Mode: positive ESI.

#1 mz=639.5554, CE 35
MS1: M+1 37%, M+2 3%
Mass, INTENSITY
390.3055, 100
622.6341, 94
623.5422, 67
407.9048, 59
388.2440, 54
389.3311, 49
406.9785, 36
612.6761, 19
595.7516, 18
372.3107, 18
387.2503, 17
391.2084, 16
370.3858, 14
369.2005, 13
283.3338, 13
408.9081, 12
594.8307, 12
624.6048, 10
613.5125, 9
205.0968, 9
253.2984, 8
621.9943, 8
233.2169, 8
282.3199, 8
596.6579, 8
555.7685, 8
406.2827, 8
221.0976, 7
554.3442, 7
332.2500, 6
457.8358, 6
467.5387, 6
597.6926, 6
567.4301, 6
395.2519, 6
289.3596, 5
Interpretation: Tentative composition C39H75O6+. This scan alone may not settle the call. Much of the strong signal is not assigned to this ion. Retention 5712 s.

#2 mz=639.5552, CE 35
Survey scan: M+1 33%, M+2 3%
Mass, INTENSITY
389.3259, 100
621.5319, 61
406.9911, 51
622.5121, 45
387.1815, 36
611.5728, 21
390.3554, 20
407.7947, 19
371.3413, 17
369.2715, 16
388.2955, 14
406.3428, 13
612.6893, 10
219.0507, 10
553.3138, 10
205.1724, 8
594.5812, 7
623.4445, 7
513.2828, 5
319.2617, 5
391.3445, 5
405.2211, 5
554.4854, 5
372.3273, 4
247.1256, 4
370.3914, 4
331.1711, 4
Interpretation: Tentative composition C39H75O6+. Much of the strong signal is not assigned to this ion. Retention 5694 s.

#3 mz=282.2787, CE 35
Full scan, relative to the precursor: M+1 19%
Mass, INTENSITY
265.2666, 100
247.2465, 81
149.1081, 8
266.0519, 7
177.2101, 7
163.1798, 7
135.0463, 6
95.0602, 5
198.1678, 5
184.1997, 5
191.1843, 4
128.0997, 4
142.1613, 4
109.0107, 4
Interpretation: Tentative composition C18H36NO+. This scan alone may not settle the call. Much of the strong signal is not assigned to this ion. Retention 5652 s.

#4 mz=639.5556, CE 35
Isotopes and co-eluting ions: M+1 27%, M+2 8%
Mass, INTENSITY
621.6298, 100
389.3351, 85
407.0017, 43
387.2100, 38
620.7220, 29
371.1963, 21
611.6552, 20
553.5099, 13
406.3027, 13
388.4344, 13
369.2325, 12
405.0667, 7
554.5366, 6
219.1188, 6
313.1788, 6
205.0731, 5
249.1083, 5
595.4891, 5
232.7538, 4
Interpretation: Tentative composition C39H75O6+. This scan alone may not settle the call. Much of the strong signal is not assigned to this ion. Retention 5702 s.

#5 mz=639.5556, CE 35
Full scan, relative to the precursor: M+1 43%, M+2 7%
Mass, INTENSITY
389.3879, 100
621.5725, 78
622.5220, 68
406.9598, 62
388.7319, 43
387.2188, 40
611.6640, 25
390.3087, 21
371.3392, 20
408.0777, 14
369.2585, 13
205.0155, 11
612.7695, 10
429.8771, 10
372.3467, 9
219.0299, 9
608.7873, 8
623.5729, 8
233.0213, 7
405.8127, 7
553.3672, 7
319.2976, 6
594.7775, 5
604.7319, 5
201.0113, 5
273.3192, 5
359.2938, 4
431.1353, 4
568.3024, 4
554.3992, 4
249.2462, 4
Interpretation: Tentative composition C39H75O6+. This scan alone may not settle the call. Much of the strong signal is not assigned to this ion. Retention 5715 s.

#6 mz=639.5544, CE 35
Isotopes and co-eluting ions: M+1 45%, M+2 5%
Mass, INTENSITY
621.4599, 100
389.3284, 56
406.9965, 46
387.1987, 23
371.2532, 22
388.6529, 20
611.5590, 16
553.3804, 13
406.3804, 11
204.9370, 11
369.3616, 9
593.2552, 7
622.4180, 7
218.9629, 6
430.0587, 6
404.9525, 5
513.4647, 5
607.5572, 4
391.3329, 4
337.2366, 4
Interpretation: Tentative composition C39H75O6+. This scan alone may not settle the call. Much of the strong signal is not assigned to this ion. Retention 5705 s.

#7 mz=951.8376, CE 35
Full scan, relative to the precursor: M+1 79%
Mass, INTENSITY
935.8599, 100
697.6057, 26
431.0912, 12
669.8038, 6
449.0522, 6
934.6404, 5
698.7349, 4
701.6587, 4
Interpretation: Tentative composition C62H111O6+. Much of the strong signal is not assigned to this ion. Retention 5701 s.

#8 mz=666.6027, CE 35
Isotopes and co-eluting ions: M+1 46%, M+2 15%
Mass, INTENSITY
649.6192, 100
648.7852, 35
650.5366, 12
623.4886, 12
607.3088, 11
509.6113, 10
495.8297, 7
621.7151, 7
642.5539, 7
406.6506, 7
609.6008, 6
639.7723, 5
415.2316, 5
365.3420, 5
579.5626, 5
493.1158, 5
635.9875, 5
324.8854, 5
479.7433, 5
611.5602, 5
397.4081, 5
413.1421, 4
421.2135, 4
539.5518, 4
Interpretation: Tentative composition C41H80NO5+. Much of the strong signal is not assigned to this ion. Retention 5671 s.

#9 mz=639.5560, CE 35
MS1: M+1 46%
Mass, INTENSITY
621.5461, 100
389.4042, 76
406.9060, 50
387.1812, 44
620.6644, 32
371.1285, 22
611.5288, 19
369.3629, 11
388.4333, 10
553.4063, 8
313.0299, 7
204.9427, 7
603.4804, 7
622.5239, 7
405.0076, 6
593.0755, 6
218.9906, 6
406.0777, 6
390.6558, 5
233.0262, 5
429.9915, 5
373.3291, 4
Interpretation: Tentative composition C39H75O6+. Much of the strong signal is not assigned to this ion. Retention 5652 s.

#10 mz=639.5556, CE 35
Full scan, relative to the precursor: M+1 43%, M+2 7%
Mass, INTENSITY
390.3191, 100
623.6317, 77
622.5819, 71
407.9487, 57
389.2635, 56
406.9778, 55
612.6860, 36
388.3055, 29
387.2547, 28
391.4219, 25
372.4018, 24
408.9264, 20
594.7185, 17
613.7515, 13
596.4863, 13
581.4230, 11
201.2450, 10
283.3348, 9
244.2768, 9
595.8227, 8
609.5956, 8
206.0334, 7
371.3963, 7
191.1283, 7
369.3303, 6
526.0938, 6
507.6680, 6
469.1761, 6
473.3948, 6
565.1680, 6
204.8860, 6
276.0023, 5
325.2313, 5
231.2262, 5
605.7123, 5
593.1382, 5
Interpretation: Tentative composition C39H75O6+. This scan alone may not settle the call. Much of the strong signal is not assigned to this ion. Retention 5715 s.

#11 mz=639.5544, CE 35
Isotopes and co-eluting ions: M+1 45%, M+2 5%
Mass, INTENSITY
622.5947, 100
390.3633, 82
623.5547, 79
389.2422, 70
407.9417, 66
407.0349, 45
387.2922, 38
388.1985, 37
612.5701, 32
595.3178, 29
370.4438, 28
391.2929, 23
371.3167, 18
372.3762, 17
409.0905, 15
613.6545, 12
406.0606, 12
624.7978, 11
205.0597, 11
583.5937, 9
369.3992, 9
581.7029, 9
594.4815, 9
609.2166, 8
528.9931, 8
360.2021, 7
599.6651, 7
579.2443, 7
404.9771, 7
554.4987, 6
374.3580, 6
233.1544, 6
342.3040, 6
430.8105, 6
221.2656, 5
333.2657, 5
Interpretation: Tentative composition C39H75O6+. This scan alone may not settle the call. Much of the strong signal is not assigned to this ion. Retention 5706 s.

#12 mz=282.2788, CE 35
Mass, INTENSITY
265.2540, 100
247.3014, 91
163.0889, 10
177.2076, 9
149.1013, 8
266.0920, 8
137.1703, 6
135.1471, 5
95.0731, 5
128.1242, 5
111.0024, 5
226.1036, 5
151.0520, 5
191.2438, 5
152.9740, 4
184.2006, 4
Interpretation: Tentative composition C18H36NO+. Retention 5654 s.

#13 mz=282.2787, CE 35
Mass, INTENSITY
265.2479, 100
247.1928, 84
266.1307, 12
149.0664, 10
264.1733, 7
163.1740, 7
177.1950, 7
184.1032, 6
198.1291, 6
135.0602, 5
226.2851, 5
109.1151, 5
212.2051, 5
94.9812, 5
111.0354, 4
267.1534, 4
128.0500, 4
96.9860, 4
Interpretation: Tentative composition C18H36NO+. Much of the strong signal is not assigned to this ion. Retention 5704 s.

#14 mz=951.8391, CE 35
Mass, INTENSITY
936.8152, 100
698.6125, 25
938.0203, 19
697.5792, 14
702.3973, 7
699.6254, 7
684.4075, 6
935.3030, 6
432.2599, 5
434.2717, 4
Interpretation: Tentative composition C62H111O6+. Retention 5689 s.
Peak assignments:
697.5792 C45H77O5+
936.8152 C61H108O6+•

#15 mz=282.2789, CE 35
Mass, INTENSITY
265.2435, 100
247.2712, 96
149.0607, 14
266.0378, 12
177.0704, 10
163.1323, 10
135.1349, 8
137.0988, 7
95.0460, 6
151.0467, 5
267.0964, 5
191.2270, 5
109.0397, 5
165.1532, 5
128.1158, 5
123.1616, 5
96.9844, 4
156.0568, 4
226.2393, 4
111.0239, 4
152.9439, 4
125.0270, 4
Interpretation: Tentative composition C18H36NO+. Much of the strong signal is not assigned to this ion. Retention 5680 s.

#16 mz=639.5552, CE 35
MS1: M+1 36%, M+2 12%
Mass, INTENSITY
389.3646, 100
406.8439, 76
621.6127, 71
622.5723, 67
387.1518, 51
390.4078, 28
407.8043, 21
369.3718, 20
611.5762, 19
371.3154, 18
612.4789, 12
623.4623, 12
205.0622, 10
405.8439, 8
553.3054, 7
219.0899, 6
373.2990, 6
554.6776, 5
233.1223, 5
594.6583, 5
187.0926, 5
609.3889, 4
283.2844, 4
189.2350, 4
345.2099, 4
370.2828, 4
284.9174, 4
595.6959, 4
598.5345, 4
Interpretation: Tentative composition C39H75O6+. Much of the strong signal is not assigned to this ion. Retention 5664 s.

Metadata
Mass spectrometer: LTQ-FT (Thermo Fisher Scientific)
This injection: blank injection
Title: LC-MS analysis of parsley
Repository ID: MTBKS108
